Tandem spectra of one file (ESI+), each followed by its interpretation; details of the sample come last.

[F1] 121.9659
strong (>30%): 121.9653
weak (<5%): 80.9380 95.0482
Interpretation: Likely inorganic or metal-containing ion. This scan alone may not settle the call. Elutes at 9.6 min.

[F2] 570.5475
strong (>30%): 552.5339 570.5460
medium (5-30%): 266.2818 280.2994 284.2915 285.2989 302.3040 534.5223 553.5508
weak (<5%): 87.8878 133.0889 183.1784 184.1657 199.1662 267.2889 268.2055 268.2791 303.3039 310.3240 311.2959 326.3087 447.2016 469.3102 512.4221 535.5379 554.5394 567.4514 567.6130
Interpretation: C35H72NO4+; most likely C35H71NO4 as [M+H]+. No structure assigned. Elutes at 9.6 min.
Assigned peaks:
m/z 266.2818 C18H36N+
m/z 280.2994 C19H38N+
m/z 284.2915 C18H38NO+
m/z 302.3040 C18H40NO2+
m/z 303.3039 C22H39+
m/z 534.5223 C35H68NO2+ loss of 2 H2O
m/z 552.5339 C35H70NO3+ loss of H2O
m/z 570.5460 C35H72NO4+ (precursor)

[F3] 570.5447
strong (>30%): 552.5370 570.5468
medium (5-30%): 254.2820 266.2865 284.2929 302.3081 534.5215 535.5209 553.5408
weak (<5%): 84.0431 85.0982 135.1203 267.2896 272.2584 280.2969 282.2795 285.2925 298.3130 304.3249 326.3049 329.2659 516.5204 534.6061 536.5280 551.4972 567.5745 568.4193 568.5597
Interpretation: Losses from the precursor: 2 H2O to 534.5215. Small ions: 84.0431 C4H6NO+. No formula scored well. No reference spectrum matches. Elutes at 9.6 min.

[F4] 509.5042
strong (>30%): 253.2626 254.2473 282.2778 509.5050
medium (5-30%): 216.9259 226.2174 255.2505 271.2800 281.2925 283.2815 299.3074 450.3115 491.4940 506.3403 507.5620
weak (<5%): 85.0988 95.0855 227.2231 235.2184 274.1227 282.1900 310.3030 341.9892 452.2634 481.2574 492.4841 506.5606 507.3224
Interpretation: Candidate ion formulas, none certain: C32H65N2O2+, score 0.65. Top candidate: [M+H]+ of C32H64N2O2. Assuming C32H65N2O2+: fragments: 282.2778 C18H36NO+, 281.2925 C18H37N2+, 254.2473 C16H32NO+, 253.2626 C16H33N2+, 95.0855 C7H11+. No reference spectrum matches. Elutes at 9.7 min.

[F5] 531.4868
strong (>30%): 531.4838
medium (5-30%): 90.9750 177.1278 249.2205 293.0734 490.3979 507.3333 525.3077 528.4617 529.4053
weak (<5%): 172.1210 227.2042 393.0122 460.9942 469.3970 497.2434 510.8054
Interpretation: Ion formula C32H64N2NaO2+; adduct and structure open. Another ion of the same compound would help confirm this. Elutes at 9.7 min.

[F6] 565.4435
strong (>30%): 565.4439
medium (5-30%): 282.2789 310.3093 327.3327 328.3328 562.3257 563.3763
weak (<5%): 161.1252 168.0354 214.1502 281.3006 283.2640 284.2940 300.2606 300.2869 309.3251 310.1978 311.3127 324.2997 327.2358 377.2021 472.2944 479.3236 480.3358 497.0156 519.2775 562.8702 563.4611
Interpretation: Ion formula probably C32H62NaO6+. Another ion of the same compound would help confirm this. Elutes at 9.7 min.

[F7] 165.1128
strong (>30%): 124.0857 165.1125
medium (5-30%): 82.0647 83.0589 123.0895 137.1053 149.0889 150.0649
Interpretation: Ion formula probably C8H13N4+. Elutes at 9.8 min.
Assigned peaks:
m/z 82.0647 C5H8N+ loss of C3H5N3
m/z 83.0589 C4H7N2+ loss of C4H6N2
m/z 124.0857 C6H10N3+ loss of C2H3N
m/z 165.1125 C8H13N4+ (precursor)

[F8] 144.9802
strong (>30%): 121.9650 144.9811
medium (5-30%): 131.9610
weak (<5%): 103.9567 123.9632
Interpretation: Likely inorganic or metal-containing ion. Elutes at 9.8 min.

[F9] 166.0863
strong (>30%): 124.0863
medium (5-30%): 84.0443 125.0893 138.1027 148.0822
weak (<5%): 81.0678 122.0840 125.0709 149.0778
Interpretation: Ion formula probably C9H12NO2+. This spectrum alone may not be enough to confirm it. Elutes at 9.8 min.

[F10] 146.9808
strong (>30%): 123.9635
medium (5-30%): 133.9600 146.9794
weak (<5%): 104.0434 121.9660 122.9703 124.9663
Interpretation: Likely inorganic or metal-containing ion. Elutes at 9.8 min.

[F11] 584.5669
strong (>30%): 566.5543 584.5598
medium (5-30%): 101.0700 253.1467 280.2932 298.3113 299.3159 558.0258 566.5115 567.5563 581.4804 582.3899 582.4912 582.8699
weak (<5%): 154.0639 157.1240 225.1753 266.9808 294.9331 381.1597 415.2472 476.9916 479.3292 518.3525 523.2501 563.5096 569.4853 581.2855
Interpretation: Losses from the precursor: H2O to 566.5543. Small ions: 101.0700 C4H9N2O+. No formula scored well. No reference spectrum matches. Elutes at 9.9 min.

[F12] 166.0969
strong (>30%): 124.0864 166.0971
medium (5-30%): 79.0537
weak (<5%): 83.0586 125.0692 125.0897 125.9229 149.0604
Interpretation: Ion formula probably C8H12N3O+. Elutes at 9.9 min.
Assigned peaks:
m/z 79.0537 C6H7+ loss of C2H5N3O
m/z 124.0864 C6H10N3+ loss of C2H2O
m/z 125.0692 C6H9N2O+ loss of C2H3N
m/z 166.0971 C8H12N3O+ (precursor)

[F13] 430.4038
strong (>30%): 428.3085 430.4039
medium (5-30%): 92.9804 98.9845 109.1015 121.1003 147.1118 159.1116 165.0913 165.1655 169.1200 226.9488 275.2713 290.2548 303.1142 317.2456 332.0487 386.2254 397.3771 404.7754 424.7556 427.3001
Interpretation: Ion formula probably C29H52NO+. This scan alone may not settle the call. Elutes at 9.9 min.

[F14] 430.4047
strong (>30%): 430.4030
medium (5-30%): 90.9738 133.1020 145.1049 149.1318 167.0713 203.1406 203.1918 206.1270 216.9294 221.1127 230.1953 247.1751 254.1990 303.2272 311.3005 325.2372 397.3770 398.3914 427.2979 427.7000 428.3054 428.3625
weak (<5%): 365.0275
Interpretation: Ion formula probably C29H52NO+. This scan alone may not settle the call. Elutes at 9.9 min.

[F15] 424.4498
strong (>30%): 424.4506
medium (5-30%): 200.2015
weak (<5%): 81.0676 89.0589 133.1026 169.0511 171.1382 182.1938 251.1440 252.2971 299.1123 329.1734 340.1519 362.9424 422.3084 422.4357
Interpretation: Ion formula probably C28H58NO+. This scan alone may not settle the call. Elutes at 10.0 min.

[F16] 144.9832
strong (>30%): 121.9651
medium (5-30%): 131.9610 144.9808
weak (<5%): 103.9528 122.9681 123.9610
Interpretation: Ion formula probably C5H2N2NaS+. This scan alone may not settle the call. Much of the strong signal is not assigned to this ion. Elutes at 10.0 min.

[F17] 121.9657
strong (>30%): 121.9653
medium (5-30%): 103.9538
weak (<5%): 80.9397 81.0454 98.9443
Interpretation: Likely inorganic or metal-containing ion. Elutes at 10.1 min.

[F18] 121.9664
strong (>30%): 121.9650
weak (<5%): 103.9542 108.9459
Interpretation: Likely inorganic or metal-containing ion. This scan alone may not settle the call. Elutes at 10.1 min.

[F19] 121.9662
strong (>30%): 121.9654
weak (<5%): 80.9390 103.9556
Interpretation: Likely inorganic or metal-containing ion. This scan alone may not settle the call. Elutes at 10.3 min.

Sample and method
Species: Homo sapiens
Acquired on: maXis
Study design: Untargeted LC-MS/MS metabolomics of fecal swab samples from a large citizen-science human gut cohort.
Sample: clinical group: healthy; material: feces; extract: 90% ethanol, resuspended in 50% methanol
Title: AmericanGut3K dataset
